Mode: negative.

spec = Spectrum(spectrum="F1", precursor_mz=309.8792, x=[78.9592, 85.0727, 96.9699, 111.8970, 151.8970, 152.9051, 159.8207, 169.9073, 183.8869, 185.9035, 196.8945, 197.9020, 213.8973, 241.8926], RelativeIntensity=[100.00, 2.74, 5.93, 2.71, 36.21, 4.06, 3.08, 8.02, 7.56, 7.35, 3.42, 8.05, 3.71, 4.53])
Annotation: Likely inorganic or metal-containing ion. It comes off at 371 s. Collision energy 60.

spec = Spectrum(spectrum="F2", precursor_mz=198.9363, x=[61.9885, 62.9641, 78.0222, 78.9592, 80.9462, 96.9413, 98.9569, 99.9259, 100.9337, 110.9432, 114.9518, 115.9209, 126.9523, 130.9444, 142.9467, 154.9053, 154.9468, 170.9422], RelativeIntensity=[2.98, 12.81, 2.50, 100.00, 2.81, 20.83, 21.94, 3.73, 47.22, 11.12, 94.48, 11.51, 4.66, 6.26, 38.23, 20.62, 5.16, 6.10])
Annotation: Likely inorganic or metal-containing ion. The spectrum may be mixed. It comes off at 376 s. Collision energy 60.

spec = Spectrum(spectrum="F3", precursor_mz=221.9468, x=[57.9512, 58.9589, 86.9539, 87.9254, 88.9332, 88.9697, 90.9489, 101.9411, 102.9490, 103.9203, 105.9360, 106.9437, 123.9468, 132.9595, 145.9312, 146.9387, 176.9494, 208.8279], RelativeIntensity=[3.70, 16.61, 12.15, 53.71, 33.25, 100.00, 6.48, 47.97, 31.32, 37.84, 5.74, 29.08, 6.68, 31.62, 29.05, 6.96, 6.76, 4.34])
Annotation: Likely inorganic or metal-containing ion. It comes off at 387 s. Collision energy 60.

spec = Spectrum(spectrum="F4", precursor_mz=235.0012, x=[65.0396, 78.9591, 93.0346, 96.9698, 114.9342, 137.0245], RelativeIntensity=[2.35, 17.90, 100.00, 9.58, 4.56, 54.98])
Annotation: Ion formula probably C7H8O7P-. It comes off at 360 s. Collision energy 60.
Annotated peaks: 78.9591 = O3P- (C7H8O4 lost); 93.0346 = C6H5O- (CH3O6P lost); 96.9698 = H2O4P- (C7H6O3 lost); 137.0245 = C7H5O3- (H3PO4 lost)

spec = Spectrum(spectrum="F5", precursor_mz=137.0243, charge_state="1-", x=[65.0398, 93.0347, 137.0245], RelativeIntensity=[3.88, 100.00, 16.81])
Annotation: Ion C7H5O3-, likely [M-H]- of C7H6O3; structure open. It comes off at 353 s. Collision energy 60.
Structure candidates for C7H6O3 [M-H]-, most likely first: 40% Salicylic acid, O=C(O)c1ccccc1O; 13% 4-Hydroxybenzoic acid, O=C(O)c1ccc(O)cc1; 4% 5-oxocyclohexa-1,3-diene-1-carboxylic acid, O=C1C=CC=C(C(=O)O)C1; 43% other
Annotated peaks: 93.0347 = C6H5O- (CO2 lost); 137.0245 = C7H5O3- precursor

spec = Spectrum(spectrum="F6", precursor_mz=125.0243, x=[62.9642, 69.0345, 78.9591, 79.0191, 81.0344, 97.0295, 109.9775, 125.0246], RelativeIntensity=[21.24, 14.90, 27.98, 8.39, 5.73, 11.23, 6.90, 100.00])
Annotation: The ion is C6H5O3-. It comes off at 378 s. Collision energy 60.

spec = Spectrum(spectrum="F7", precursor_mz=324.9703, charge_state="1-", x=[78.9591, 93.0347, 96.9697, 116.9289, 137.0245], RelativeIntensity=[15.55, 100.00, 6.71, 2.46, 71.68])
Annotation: Formula candidates: C9H11O7P2S- (score 0.08, explains 90%). It comes off at 361 s. Collision energy 60.

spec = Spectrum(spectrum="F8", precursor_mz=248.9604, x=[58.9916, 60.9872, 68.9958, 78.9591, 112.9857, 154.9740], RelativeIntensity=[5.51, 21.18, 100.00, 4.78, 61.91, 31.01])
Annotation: Likely inorganic or metal-containing ion. It comes off at 363 s. Collision energy 60.

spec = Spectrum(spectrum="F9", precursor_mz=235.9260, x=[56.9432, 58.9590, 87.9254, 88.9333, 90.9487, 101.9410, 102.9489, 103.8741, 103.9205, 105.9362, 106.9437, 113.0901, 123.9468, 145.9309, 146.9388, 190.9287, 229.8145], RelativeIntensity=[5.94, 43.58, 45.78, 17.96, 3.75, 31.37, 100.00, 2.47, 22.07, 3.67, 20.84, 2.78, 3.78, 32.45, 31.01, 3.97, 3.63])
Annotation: Likely inorganic or metal-containing ion. It comes off at 369 s. Collision energy 60.

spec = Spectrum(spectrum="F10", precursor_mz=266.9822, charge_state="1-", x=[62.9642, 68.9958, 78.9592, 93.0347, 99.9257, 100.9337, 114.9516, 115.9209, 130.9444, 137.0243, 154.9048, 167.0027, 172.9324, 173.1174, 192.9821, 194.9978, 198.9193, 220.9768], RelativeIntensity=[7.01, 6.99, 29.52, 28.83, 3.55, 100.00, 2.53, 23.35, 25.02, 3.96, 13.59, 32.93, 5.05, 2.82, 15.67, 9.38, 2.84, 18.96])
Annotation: Likely inorganic or metal-containing ion. It comes off at 362 s. Collision energy 60.

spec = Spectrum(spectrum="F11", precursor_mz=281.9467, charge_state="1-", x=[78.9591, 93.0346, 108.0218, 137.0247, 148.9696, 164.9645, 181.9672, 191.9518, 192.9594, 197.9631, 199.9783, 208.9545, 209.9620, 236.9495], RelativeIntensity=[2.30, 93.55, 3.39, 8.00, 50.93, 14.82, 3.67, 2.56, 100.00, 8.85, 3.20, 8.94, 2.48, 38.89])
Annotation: Likely inorganic or metal-containing ion. It comes off at 360 s. Collision energy 60.

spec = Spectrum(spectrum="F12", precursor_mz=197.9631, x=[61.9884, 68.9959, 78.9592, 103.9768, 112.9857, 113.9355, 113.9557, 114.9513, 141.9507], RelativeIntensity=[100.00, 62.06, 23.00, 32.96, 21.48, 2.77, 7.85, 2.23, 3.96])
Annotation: Likely salt cluster ion: C2NO5F3Na-. It comes off at 377 s. Collision energy 60.

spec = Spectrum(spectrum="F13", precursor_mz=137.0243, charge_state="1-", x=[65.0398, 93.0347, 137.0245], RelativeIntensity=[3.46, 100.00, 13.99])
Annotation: Ion C7H5O3-, likely [M-H]- of C7H6O3; structure open. It comes off at 362 s. Collision energy 60.
Structure candidates for C7H6O3 [M-H]-, most likely first: 40% Salicylic acid, O=C(O)c1ccccc1O; 13% 4-Hydroxybenzoic acid, O=C(O)c1ccc(O)cc1; 4% 5-oxocyclohexa-1,3-diene-1-carboxylic acid, O=C1C=CC=C(C(=O)O)C1; 43% other
Annotated peaks: 93.0347 = C6H5O- (CO2 lost); 137.0245 = C7H5O3- precursor

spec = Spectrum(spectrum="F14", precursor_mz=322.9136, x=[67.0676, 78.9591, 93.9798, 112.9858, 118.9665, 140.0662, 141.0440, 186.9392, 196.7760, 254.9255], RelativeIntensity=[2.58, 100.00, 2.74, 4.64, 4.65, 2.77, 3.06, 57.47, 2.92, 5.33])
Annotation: Likely inorganic or metal-containing ion. It comes off at 369 s. Collision energy 60.

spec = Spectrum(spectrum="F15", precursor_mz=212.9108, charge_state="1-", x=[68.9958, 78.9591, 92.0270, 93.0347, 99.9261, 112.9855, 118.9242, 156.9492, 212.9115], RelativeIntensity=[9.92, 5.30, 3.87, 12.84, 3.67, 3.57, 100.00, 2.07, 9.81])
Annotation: Likely inorganic or metal-containing ion. It comes off at 364 s. Collision energy 60.

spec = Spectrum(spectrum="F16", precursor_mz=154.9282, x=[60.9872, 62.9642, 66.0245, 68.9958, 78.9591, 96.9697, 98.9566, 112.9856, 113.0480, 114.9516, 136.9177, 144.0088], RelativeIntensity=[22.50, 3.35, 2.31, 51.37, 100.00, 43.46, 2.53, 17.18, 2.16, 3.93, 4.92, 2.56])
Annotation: Likely inorganic or metal-containing ion. The spectrum may be mixed. It comes off at 369 s. Collision energy 60.

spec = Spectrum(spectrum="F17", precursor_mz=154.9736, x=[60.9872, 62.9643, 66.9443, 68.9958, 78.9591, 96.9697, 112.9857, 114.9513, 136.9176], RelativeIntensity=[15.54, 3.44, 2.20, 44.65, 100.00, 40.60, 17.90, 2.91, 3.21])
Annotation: Likely inorganic or metal-containing ion. The spectrum may be mixed. It comes off at 348 s. Collision energy 60.

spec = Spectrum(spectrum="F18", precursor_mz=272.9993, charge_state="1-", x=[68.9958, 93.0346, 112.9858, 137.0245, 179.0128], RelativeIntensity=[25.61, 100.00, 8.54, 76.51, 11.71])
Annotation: Formula candidates: C8H5N2O9- (score 0.42, explains 60%). It comes off at 358 s. Collision energy 60.

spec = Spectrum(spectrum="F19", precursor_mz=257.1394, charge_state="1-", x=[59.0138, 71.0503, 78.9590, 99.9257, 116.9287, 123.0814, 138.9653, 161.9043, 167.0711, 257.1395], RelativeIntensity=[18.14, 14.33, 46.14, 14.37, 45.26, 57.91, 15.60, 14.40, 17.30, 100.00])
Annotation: Ion formula probably C13H21O5-. It comes off at 378 s. Collision energy 60.

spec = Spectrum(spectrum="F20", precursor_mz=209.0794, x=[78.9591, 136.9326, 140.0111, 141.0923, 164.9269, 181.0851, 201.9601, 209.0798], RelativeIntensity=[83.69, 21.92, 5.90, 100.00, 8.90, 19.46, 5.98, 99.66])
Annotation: [M+Na-2H]- of C9H16O4, probably Azelaic acid, O=C(O)CCCCCCCC(=O)O. Class: Fatty Acyls. This ion alone may not settle the call. The spectrum may be mixed. It comes off at 389 s. Collision energy 60.
Annotated peaks: 141.0923 = C8H13O2- (piece *CCCCCCCC(=O)O); 181.0851 = C8H14NaO3- (CO lost); 209.0798 = C9H14NaO4- precursor

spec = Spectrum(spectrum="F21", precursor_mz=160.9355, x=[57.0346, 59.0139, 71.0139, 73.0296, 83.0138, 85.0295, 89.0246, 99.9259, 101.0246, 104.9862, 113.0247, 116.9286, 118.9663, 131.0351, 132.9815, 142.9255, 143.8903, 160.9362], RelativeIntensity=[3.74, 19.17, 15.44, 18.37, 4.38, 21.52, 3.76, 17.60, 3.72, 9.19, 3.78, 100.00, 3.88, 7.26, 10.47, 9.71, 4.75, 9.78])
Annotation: Likely inorganic or metal-containing ion. The spectrum may be mixed. It comes off at 347 s. Collision energy 60.

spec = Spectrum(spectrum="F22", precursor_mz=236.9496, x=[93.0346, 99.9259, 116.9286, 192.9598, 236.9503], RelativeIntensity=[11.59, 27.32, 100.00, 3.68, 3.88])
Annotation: Likely inorganic or metal-containing ion. It comes off at 361 s. Collision energy 60.

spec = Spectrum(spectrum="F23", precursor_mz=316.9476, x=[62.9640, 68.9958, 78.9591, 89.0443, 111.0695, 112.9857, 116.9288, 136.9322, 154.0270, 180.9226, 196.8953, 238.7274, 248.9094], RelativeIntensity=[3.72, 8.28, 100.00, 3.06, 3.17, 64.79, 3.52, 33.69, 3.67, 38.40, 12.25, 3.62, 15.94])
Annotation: Likely inorganic or metal-containing ion. It comes off at 347 s. Collision energy 60.

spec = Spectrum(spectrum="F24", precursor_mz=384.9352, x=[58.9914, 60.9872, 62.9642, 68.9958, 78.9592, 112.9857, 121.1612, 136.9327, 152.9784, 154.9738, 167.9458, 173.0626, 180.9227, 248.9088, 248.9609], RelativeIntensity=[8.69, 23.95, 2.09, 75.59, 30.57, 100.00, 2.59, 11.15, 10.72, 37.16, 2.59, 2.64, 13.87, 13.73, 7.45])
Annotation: Likely inorganic or metal-containing ion. It comes off at 363 s. Collision energy 60.

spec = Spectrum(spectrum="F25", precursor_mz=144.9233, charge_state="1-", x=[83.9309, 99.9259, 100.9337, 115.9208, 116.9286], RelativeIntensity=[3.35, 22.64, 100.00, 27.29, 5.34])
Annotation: Likely inorganic or metal-containing ion. It comes off at 344 s. Collision energy 60.

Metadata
MS platform: Thermo Q Exactive Orbitrap
Run type: standard
Material: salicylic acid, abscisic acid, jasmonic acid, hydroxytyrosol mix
Method: negative mode
Sample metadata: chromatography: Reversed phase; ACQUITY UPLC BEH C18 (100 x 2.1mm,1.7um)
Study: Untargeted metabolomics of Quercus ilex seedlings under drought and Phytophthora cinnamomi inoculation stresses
